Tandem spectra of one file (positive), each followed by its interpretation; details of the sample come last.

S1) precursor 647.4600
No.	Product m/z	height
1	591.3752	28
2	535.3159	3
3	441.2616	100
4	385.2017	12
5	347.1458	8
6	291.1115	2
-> Best ion formula, uncertain: C42H64O3P+. This scan alone may not settle the call. Retention time: 24.4 min.

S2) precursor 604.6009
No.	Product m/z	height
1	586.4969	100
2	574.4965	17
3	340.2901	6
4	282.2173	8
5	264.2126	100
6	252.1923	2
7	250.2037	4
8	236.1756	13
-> The ion is C40H78NO2+. This scan alone may not settle the call. Much of the strong signal is not assigned to this ion. Retention time: 24.3 min.

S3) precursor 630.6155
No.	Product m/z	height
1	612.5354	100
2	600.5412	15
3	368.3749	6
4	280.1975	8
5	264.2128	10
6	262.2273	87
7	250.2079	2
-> Best ion formula, uncertain: C42H80NO2+. This scan alone may not settle the call. Much of the strong signal is not assigned to this ion. Retention time: 24.5 min.

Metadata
Organism: Homo sapiens
Instrument: LTQ Velos ETD
Clinical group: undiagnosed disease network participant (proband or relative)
Material: blood plasma
Method: LC-MS/MS lipidomics, positive mode
Study: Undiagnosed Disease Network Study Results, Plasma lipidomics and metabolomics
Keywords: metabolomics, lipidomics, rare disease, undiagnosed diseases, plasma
